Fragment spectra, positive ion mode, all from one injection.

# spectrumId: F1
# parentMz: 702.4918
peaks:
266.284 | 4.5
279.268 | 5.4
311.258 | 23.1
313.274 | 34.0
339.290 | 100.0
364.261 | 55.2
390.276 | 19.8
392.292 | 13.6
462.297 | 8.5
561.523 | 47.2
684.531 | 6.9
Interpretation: Candidate ion formulas, none certain: C41H68NO8+ (score 0.28, explains 94%). It comes off at 438 s.

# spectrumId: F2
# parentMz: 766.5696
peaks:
184.072 | 2.6 "C9H12O4+•"
269.230 | 0.7
342.289 | 0.8
361.274 | 14.2 "C23H37O3+"
378.282 | 0.6
389.313 | 1.2
406.308 | 8.9
484.275 | 2.9
586.599 | 1.2
607.412 | 0.5
625.532 | 10.4 "C38H74O4P+"
625.568 | 4.2 "C39H78O3P+"
651.504 | 0.8
651.551 | 1.7
665.466 | 2.1
707.466 | 0.8
723.445 | 1.4
766.572 | 100.0 "C44H81NO7P+ (precursor)"
Interpretation: Tentative composition C44H81NO7P+. This scan alone may not settle the call. (p = 0.71). It comes off at 461 s.

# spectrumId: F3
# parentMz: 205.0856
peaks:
65.042 | 4.9
119.980 | 3.7
121.031 | 11.1
122.943 | 5.5
127.956 | 3.1
149.024 | 100.0 "C8H5O3+ (C4H8 lost)"
163.970 | 13.2
169.964 | 14.5
170.967 | 5.8
187.995 | 8.3
205.084 | 4.8 "C12H13O3+ (precursor)"
Interpretation: [M+H-H2O]+ of C12H14O4; probably Monobutyl phthalate, CCCCOC(=O)c1ccccc1C(=O)O or a near isomer. Class: Benzene and substituted derivatives. (p = 0.83). It comes off at 646 s.
Candidates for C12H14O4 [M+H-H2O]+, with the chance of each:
Monobutyl phthalate, CCCCOC(=O)c1ccccc1C(=O)O (0.39)
other (0.61)

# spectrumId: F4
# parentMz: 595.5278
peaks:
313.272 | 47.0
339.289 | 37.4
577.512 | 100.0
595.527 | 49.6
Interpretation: Ion formula C37H71O5+; adduct and structure open. This scan alone may not settle the call. It comes off at 430 s.

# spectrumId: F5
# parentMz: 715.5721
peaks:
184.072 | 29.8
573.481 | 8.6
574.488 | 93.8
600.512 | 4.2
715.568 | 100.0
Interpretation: Candidate ion formulas, none certain: C40H80N2O6P+ (score 0.65, explains 100%). If right, neutral C40H79N2O6P, [M+H]+. If C40H80N2O6P+: main product ions: 600.512 C35H71NO4P+, 184.072 C5H15NO4P+. It comes off at 353 s.

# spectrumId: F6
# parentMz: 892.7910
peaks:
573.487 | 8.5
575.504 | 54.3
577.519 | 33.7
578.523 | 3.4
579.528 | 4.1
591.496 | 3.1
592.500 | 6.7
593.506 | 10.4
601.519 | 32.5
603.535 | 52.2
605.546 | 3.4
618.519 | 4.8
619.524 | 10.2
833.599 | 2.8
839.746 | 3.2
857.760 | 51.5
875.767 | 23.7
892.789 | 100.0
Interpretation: Losses from the precursor: NH3 to 875.767, H2O + NH3 to 857.760. It comes off at 570 s.

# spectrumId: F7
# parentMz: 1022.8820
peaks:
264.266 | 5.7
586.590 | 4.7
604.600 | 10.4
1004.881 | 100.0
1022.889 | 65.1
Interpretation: Tentative composition C62H118NO9+. The selected precursor is its M+2 isotope peak. It comes off at 591 s.

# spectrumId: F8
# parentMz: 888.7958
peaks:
59.063 | 3.2
88.114 | 75.1
184.074 | 15.5 "C9H12O4+•"
185.078 | 3.3
571.473 | 3.3
573.486 | 6.2 "C37H65O4+"
575.500 | 33.7 "C37H67O4+"
576.509 | 3.4
577.516 | 100.0 "C37H69O4+"
589.482 | 5.0 "C37H65O5+"
599.504 | 4.3
601.520 | 9.6 "C39H69O4+"
603.529 | 17.1
615.495 | 5.6
703.654 | 5.0
871.728 | 43.1
Interpretation: Ion formula C56H106NO6+; adduct and structure open. Class: Glycerolipids. This scan alone may not settle the call. (p = 0.95). It comes off at 597 s.

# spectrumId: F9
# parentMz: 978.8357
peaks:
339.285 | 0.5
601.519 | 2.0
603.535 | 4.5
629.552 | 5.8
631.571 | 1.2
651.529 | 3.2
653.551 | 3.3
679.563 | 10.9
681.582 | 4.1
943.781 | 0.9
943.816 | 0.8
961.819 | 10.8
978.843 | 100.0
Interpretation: Tentative composition C63H110NO6+. It comes off at 636 s.

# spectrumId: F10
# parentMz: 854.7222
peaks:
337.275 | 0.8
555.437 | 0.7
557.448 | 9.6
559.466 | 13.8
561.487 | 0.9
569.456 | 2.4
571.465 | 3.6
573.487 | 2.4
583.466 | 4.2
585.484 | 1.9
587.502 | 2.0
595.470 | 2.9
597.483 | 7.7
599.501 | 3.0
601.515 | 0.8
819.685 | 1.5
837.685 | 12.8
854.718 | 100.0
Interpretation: Ion formula C54H96NO6+; adduct and structure open. It comes off at 582 s.

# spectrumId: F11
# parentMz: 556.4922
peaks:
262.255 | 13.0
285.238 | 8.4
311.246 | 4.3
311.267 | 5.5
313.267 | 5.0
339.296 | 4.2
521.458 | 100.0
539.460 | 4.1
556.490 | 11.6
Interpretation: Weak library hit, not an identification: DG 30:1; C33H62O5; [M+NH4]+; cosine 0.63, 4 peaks. Candidate ion formulas, none certain: C33H66NO5+ (score 0.52, explains 49%). Losses from the precursor: H2O + NH3 to 521.458. It comes off at 417 s.

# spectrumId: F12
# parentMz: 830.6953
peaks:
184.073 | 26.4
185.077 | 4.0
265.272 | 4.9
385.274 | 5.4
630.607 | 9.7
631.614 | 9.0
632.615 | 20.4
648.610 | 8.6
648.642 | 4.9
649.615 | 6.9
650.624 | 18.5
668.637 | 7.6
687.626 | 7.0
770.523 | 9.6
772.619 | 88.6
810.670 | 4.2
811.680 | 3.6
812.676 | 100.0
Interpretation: Likely the lipid HexCer 42:1;O3 (C48H93NO9, [M+H]+). The selected precursor is its M+2 isotope peak. (p = 0.78). It comes off at 467 s.

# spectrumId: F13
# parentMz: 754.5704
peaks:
271.241 | 1.2 "C20H31+"
294.315 | 1.1
307.294 | 1.0
339.289 | 2.0 "C21H39O3+"
362.270 | 0.9
363.289 | 28.5 "C23H39O3+"
364.257 | 0.9
365.300 | 1.8
391.319 | 1.6 "C25H43O3+"
392.291 | 16.8 "C20H43NO4P+"
416.293 | 1.6 "C22H43NO4P+"
486.297 | 2.2 "C25H45NO6P+"
613.551 | 14.5 "C41H73O3+"
711.510 | 0.9
736.564 | 2.0 "C43H79NO6P+ (H2O lost)"
754.573 | 100.0 "C43H81NO7P+ (precursor)"
Interpretation: A weak lead: PE O-38:4, C43H80NO7P, [M+H]+. (p = 0.59). It comes off at 458 s.

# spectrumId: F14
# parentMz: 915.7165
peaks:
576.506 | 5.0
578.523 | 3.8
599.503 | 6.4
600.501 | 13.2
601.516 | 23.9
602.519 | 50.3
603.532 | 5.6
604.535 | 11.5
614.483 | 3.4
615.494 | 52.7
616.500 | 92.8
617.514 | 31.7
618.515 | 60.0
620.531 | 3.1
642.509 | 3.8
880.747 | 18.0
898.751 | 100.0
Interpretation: Tentative composition C59H96NO6+. The selected precursor is its M+1 isotope peak. It comes off at 568 s.

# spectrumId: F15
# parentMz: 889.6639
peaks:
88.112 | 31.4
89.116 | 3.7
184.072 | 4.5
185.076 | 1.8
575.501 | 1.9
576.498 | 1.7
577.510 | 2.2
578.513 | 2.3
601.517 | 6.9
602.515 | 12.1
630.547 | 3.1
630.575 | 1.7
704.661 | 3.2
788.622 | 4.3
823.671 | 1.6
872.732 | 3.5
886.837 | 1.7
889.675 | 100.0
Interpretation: Ion formula C55H94KO6+; adduct and structure open. Another ion of the same compound would help confirm this. It comes off at 592 s.

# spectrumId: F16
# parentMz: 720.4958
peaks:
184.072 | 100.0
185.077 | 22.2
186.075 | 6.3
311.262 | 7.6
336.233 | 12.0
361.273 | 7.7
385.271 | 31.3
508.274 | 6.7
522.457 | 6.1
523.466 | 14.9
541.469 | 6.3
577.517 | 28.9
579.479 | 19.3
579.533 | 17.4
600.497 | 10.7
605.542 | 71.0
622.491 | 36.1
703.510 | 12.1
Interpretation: Ion formula C41H71NO7P+; adduct and structure open. It comes off at 363 s.

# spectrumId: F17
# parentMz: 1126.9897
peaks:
547.478 | 2.5
571.475 | 2.6
573.486 | 7.1
575.502 | 12.4
577.513 | 3.7
599.496 | 2.3
601.504 | 1.7
601.526 | 2.9
603.541 | 2.6
827.679 | 2.7 "C52H91O7+"
827.716 | 9.7 "C53H95O6+"
829.726 | 5.2 "C53H97O6+"
853.716 | 39.9 "C54H95NO6+•"
855.748 | 7.1 "C55H99O6+"
881.760 | 3.3 "C57H101O6+"
1109.945 | 2.7
1109.985 | 2.8
1126.990 | 100.0 "C71H132NO8+ (precursor)"
Interpretation: Tentative composition C71H132NO8+. (p = 0.67). It comes off at 663 s.

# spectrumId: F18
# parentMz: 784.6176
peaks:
184.071 | 1.1
264.266 | 1.6
339.290 | 4.0 "C21H39O3+"
367.321 | 1.5 "C23H43O3+"
390.274 | 12.3 "C20H41NO4P+"
392.288 | 1.3
393.337 | 2.2 "C25H45O3+"
395.349 | 24.1
418.310 | 0.9
421.365 | 1.3 "C27H49O3+"
446.336 | 1.9 "C24H49NO4P+"
518.358 | 1.8 "C27H53NO6P+"
586.593 | 1.1 "C40H76NO+"
604.600 | 3.5 "C40H78NO2+"
643.601 | 9.3 "C43H79O3+"
728.556 | 3.9 "C41H79NO7P+ (C4H8 lost)"
766.649 | 8.8
784.618 | 100.0 "C45H87NO7P+ (precursor)"
Interpretation: Ion formula C45H87NO7P+; adduct and structure open. Class: Glycerophospholipids. (p = 0.99). It comes off at 496 s.

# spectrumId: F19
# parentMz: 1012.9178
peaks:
88.113 | 4.2
102.128 | 11.0
114.094 | 1.2
603.507 | 1.9
603.537 | 1.0 "C39H71O4+"
605.561 | 1.1
606.559 | 2.5
617.521 | 0.8
617.549 | 0.8 "C40H73O4+"
617.574 | 0.8
629.557 | 0.8
878.786 | 1.2
878.819 | 1.3 "C55H108NO6+"
881.754 | 0.8
910.806 | 0.8
911.782 | 2.8
954.792 | 1.3
1012.922 | 100.0 "C65H122NO6+ (precursor)"
Interpretation: Ion formula C65H122NO6+; adduct and structure open. Class: Glycerolipids. This scan alone may not settle the call. (p = 0.98). It comes off at 646 s.

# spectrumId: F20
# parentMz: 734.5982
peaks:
125.000 | 3.5
184.073 | 100.0 "C5H15NO4P+"
185.076 | 47.4
186.078 | 22.3
732.210 | 6.7
Interpretation: Likely the lipid PC O-33:0 (C41H84NO7P, [M+H]+). This scan alone may not settle the call. (p = 0.73). It comes off at 375 s.

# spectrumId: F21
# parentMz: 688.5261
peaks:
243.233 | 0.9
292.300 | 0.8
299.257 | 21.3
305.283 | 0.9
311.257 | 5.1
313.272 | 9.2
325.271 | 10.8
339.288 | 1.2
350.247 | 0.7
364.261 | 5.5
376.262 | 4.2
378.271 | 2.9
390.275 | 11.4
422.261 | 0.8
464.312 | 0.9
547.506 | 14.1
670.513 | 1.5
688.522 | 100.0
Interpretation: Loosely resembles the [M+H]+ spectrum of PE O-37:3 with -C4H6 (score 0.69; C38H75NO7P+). It comes off at 413 s.

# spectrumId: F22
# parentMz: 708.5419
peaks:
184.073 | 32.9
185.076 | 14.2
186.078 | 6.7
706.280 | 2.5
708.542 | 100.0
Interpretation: Likely the lipid PC 30:0 (C38H76NO8P, [M+H]+). The selected precursor is its M+2 isotope peak. (p = 0.86). It comes off at 367 s.

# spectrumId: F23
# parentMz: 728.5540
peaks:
337.273 | 1.3
339.289 | 36.2 "C21H39O3+"
390.277 | 18.0
462.296 | 1.9 "C23H45NO6P+"
587.528 | 5.2
587.550 | 2.4 "C36H76O3P+"
711.529 | 1.1
728.555 | 100.0 "C41H79NO7P+ (precursor)"
Interpretation: Likely formula C41H78NO7P ([M+H]+, ion C41H79NO7P+). Class: Glycerophospholipids. (p = 0.89). It comes off at 669 s.

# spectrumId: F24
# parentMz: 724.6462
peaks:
338.277 | 1.4
409.334 | 1.4
423.347 | 37.2 "C26H47O4+"
425.362 | 25.6 "C26H49O4+"
437.353 | 1.7
451.382 | 2.4
551.499 | 1.8
591.535 | 3.1 "C38H71O4+"
605.546 | 42.5
689.637 | 3.9
724.644 | 100.0 "C44H86NO6+ (precursor)"
Interpretation: Ion formula C44H86NO6+; adduct and structure open. Class: Glycerolipids. This scan alone may not settle the call. (p = 0.90). It comes off at 566 s.

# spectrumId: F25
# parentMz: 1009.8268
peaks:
184.070 | 5.3
306.276 | 31.9
308.296 | 21.1 "C20H38NO+"
310.309 | 5.5 "C20H40NO+"
587.536 | 17.3
587.556 | 5.4
589.552 | 23.8
603.550 | 9.0
604.530 | 10.4 "C38H70NO4+"
604.556 | 7.9
724.548 | 9.6
892.669 | 17.3
894.685 | 78.6
894.728 | 13.0 "C53H101NO7P+"
949.611 | 14.4
974.854 | 5.6
992.759 | 4.9
992.799 | 100.0 "C59H111NO8P+ (NH3 lost)"
Interpretation: A weak lead: PE 54:4, C59H110NO8P, [M+NH4]+. (p = 0.59). It comes off at 525 s.

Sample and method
Organism or sample type: Mus musculus
Study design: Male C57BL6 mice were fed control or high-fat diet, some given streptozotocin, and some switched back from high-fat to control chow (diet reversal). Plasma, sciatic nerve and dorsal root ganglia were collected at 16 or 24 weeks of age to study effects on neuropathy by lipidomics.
Treatment: high-fat diet
Material: sciatic nerve
Time: 16 weeks of age
Strain: C57BL/6
Project: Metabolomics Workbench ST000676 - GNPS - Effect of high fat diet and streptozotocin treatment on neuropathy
